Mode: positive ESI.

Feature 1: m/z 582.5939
281.295 (18, C18H37N2+), 282.279 (100, C18H36NO+), 283.278 (26), 299.306 (43, C18H39N2O+), 300.311 (8), 301.312 (3), 537.535 (7, C34H69N2O2+), 538.532 (5, C33H68N3O2+)
Interpretation: Likely N-[2-(hexadecanoylamino)ethyl]octadecanamide, CCCCCCCCCCCCCCCCCC(=O)NCCNC(=O)CCCCCCCCCCCCCCC or a close isomer (C36H72N2O2, [M+NH4]+). Observed at 10.5 min.
Ranked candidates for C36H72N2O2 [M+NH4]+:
N-[2-(hexadecanoylamino)ethyl]octadecanamide, CCCCCCCCCCCCCCCCCC(=O)NCCNC(=O)CCCCCCCCCCCCCCC (70%)
something else (30%)

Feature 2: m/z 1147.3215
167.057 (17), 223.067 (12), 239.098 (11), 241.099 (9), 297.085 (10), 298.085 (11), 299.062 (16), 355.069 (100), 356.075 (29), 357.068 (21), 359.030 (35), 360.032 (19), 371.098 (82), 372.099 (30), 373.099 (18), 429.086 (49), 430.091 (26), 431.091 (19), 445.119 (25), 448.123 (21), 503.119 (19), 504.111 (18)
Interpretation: Reads as siloxane background ion. Observed at 10.7 min.

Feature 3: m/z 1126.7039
140.055 (6, C3H10NO5+), 162.906 (6), 185.137 (6), 226.946 (7), 263.093 (6), 283.016 (40), 283.155 (6), 284.022 (14), 445.015 (8), 445.074 (100), 446.080 (15), 493.301 (6), 520.270 (6), 682.627 (6), 704.616 (33), 705.606 (14, C44H81O6+), 751.555 (6, C40H79O12+), 964.643 (21, C48H96NNaO14P+), 965.648 (32), 966.629 (9), 1059.827 (7), 1126.701 (66, C54H106NNaO19P+ precursor)
Interpretation: Likely formula C54H106NO19P ([M+Na]+, ion C54H106NNaO19P+). This ion alone may not settle the call. Observed at 12.3 min.

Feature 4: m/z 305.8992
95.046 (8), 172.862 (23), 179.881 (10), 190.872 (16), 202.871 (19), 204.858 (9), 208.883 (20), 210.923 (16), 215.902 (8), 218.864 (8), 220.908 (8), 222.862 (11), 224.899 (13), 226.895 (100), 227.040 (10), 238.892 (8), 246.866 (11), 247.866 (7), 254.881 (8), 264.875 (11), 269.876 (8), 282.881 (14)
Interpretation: Reads as inorganic or metal-containing ion. A better scan would help confirm this. Observed at 12.6 min.

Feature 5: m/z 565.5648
123.043 (4), 147.117 (3), 163.154 (3), 205.046 (4), 281.293 (26, C18H37N2+), 282.277 (100, C18H36NO+), 283.281 (26), 284.282 (7), 299.299 (22), 309.328 (18, C20H41N2+), 310.311 (97, C20H40NO+), 311.315 (14), 312.314 (3), 327.332 (18), 328.341 (8), 365.194 (3), 507.352 (4), 563.360 (7), 565.565 (10, C36H73N2O2+ precursor)
Interpretation: [M+H]+ of C36H72N2O2; a weak lead is N-[2-(hexadecanoylamino)ethyl]octadecanamide, CCCCCCCCCCCCCCCCCC(=O)NCCNC(=O)CCCCCCCCCCCCCCC or something close to it. Observed at 11.4 min.
Ranked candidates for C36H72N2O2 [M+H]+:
N-[2-(hexadecanoylamino)ethyl]octadecanamide, CCCCCCCCCCCCCCCCCC(=O)NCCNC(=O)CCCCCCCCCCCCCCC (56%)
something else (44%)

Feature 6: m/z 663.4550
203.142 (4), 307.107 (5, C16H20O4P+), 375.226 (3), 383.136 (9), 439.197 (30), 440.203 (19), 461.308 (4), 468.376 (3), 495.267 (100, C30H40O4P+), 496.265 (21), 497.259 (4), 516.397 (4), 551.330 (62, C34H48O4P+), 552.331 (29), 553.342 (11, C34H50O4P+), 607.396 (28), 608.394 (24), 609.412 (4), 622.023 (8), 661.474 (5), 661.611 (4), 663.462 (15)
Interpretation: Likely Tris(2,4-di-tert-butylphenyl)phosphate, CC(C)(C)c1ccc(OP(=O)(Oc2ccc(C(C)(C)C)cc2C(C)(C)C)Oc2ccc(C(C)(C)C)cc2C(C)(C)C)c(C(C)(C)C)c1 (C42H63O4P, [M+H]+). Likely class: Organic phosphoric acids and derivatives. Observed at 10.3 min.
Ranked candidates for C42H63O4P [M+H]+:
Tris(2,4-di-tert-butylphenyl)phosphate, CC(C)(C)c1ccc(OP(=O)(Oc2ccc(C(C)(C)C)cc2C(C)(C)C)Oc2ccc(C(C)(C)C)cc2C(C)(C)C)c(C(C)(C)C)c1 (81%)
something else (19%)

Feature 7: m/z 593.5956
96.053 (5), 105.065 (7, C3H9N2O2+), 173.134 (5), 179.147 (6), 198.139 (5), 249.103 (5), 267.117 (4), 268.979 (4), 282.287 (6), 300.058 (6), 309.324 (26, C20H41N2+), 310.308 (100, C20H40NO+), 311.224 (5), 311.313 (40), 326.041 (6), 327.336 (19, C20H43N2O+), 328.340 (9), 338.348 (6), 479.338 (5), 482.251 (6), 563.304 (4), 590.371 (5)
Interpretation: Ion formula probably C38H77N2O2+. The call may need more than this one scan. Observed at 10.1 min.
Ranked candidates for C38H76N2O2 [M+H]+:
CCCCCCCCCCCCCCCCCC(=O)NCCNC(=O)CCCCCCCCCCCCCCCCC (32%)
something else (68%)

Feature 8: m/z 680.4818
143.154 (7), 163.141 (6), 291.196 (7), 318.171 (7), 347.255 (9), 383.137 (8), 439.216 (15), 440.208 (9), 495.268 (77, C30H40O4P+), 496.272 (27), 551.328 (100, C34H48O4P+), 552.329 (12), 553.328 (7), 553.361 (6), 574.373 (7), 607.392 (64, C38H56O4P+), 608.396 (34, C38H57O4P+•), 609.411 (8), 663.440 (25), 664.464 (10), 665.575 (7), 677.400 (13)
Interpretation: Likely Tris(2,4-di-tert-butylphenyl)phosphate, CC(C)(C)c1ccc(OP(=O)(Oc2ccc(C(C)(C)C)cc2C(C)(C)C)Oc2ccc(C(C)(C)C)cc2C(C)(C)C)c(C(C)(C)C)c1 (C42H63O4P, [M+NH4]+). A better scan would help confirm this. Observed at 10.3 min.
Ranked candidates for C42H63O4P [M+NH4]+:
Tris(2,4-di-tert-butylphenyl)phosphate, CC(C)(C)c1ccc(OP(=O)(Oc2ccc(C(C)(C)C)cc2C(C)(C)C)Oc2ccc(C(C)(C)C)cc2C(C)(C)C)c(C(C)(C)C)c1 (75%)
something else (25%)

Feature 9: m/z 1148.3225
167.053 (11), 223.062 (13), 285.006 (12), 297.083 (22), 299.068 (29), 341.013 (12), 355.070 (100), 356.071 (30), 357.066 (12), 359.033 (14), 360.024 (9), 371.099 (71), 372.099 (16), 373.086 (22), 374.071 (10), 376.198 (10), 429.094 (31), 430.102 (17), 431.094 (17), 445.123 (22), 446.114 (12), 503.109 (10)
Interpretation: Reads as siloxane background ion. Observed at 12.2 min.

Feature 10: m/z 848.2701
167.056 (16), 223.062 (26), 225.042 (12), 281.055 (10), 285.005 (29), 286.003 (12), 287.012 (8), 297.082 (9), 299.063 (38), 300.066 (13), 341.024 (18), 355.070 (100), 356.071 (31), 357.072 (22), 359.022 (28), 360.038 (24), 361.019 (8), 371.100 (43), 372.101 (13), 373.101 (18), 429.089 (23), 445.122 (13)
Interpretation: Reads as siloxane background ion. Observed at 11.0 min.

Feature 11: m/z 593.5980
101.059 (6, C5H9O2+), 127.117 (6), 131.034 (7), 145.099 (6), 172.040 (5), 181.150 (5), 237.151 (7), 239.096 (5), 294.233 (4), 309.321 (17), 310.266 (4), 310.309 (100, C20H40NO+), 311.310 (22), 312.318 (4), 327.334 (25), 328.341 (5), 338.325 (5), 339.862 (4), 365.199 (4), 411.359 (4), 430.381 (4), 593.591 (5, C38H77N2O2+ precursor)
Interpretation: Ion formula probably C38H77N2O2+. The call may need more than this one scan. Observed at 10.2 min.
Ranked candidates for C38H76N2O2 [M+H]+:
CCCCCCCCCCCCCCCCCC(=O)NCCNC(=O)CCCCCCCCCCCCCCCCC (45%)
N-(2-aminoethyl)-N-octadecanoyloctadecanamide, CCCCCCCCCCCCCCCCCC(=O)N(CCN)C(=O)CCCCCCCCCCCCCCCCC (3%)
something else (52%)

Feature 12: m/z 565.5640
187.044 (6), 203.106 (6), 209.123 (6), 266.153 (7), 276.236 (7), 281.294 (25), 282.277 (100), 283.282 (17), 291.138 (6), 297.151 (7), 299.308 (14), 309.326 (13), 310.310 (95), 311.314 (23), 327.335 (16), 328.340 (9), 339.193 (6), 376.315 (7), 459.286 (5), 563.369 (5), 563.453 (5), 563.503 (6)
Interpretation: Composition C36H73N2O2+; not identified further. A better scan would help confirm this. Observed at 9.9 min.

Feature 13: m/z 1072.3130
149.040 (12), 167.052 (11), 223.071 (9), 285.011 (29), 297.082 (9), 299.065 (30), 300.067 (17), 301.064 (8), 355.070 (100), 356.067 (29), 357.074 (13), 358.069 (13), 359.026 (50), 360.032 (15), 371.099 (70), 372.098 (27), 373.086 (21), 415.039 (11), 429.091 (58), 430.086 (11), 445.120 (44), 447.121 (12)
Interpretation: Reads as siloxane background ion. Observed at 11.1 min.

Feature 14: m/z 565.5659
197.130 (4), 215.136 (6), 219.173 (5, C15H23O+), 267.270 (9), 275.166 (4), 281.296 (29, C18H37N2+), 282.279 (100, C18H36NO+), 283.284 (28), 284.283 (7), 299.307 (32, C18H39N2O+), 309.328 (24), 310.308 (92, C20H40NO+), 311.317 (15), 327.331 (10), 328.339 (9), 426.417 (4), 562.342 (4), 562.439 (5), 563.143 (4), 563.473 (5), 563.541 (7), 565.564 (7, C36H73N2O2+ precursor)
Interpretation: [M+H]+ of C36H72N2O2; a weak lead is N-[2-(hexadecanoylamino)ethyl]octadecanamide, CCCCCCCCCCCCCCCCCC(=O)NCCNC(=O)CCCCCCCCCCCCCCC or something close to it. Observed at 9.9 min.
Ranked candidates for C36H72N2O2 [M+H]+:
N-[2-(hexadecanoylamino)ethyl]octadecanamide, CCCCCCCCCCCCCCCCCC(=O)NCCNC(=O)CCCCCCCCCCCCCCC (42%)
something else (58%)

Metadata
Acquired on: maXis
Run type: blank
Method: maXis Q-TOF, C18, positive ESI
Study: 3DAtta texana fungus garden
Tags: Atta texana, Fungus-growing Atta texana
